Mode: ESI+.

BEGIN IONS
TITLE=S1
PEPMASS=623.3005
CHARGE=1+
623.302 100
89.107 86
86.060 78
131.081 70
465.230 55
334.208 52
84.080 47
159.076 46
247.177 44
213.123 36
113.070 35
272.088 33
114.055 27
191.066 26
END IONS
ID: [M+H]+ of C23H42N8O12; a weak lead is Malleobactin B, NCCCCNC(=O)C(CCCN(O)C=O)NC(=O)C(CO)NC(=O)C(NC(=O)C(CCCNO)NC=O)C(O)C(=O)O or something close to it. Likely class: Carboxylic acids and derivatives. RT = 3.4 min.
Annotated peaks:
84.080: C5H10N+
86.060: C4H8NO+
89.107: C4H13N2+
113.070: C5H9N2O+
114.055: C5H8NO2+
131.081: C5H11N2O2+
159.076: C6H11N2O3+
191.066: C6H11N2O5+
213.123: C10H17N2O3+
247.177: C10H23N4O3+
272.088: C10H14N3O6+
334.208: C13H28N5O5+
465.230: C17H33N6O9+
623.302: C23H43N8O12+ precursor

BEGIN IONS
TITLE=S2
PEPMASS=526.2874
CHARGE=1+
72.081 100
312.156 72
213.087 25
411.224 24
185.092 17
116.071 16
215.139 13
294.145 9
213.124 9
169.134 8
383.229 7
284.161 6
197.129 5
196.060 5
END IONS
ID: C24H40N5O8+; most likely C24H39N5O8 as [M+H]+. No structure assigned. RT = 3.4 min.
Annotated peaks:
72.081: C4H10N+
116.071: C5H10NO2+
169.134: C9H17N2O+
185.092: C8H13N2O3+
196.060: C9H10NO4+
197.129: C10H17N2O2+
213.087: C9H13N2O4+
213.124: C10H17N2O3+
215.139: C10H19N2O3+
284.161: C13H22N3O4+
294.145: C14H20N3O4+
312.156: C14H22N3O5+
383.229: C18H31N4O5+
411.224: C19H31N4O6+
Structure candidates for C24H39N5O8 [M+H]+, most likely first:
CC(C)C(N)C(=O)N1CCCC1C(=O)NC(CC(=O)O)C(=O)NC(C(=O)N1CCCC1C(=O)O)C(C)C (in silico) 0.12
not listed 0.88

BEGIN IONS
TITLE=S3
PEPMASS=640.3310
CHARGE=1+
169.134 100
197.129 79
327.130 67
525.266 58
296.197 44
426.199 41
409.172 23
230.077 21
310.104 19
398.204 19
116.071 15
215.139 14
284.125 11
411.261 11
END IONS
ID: Best ion formula, uncertain: C28H46N7O10+. RT = 3.4 min.
Annotated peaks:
116.071: C5H10NO2+
169.134: C9H17N2O+
197.129: C10H17N2O2+
215.139: C10H19N2O3+
230.077: C8H12N3O5+
296.197: C15H26N3O3+
398.204: C17H28N5O6+
409.172: C18H25N4O7+
411.261: C20H35N4O5+
426.199: C18H28N5O7+
525.266: C23H37N6O8+

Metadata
Organism: Burkholderia
MS platform: Orbitrap ID-X
Method: Orbitrap ID-X LC-MS/MS
Extract: XAD resin
Dataset: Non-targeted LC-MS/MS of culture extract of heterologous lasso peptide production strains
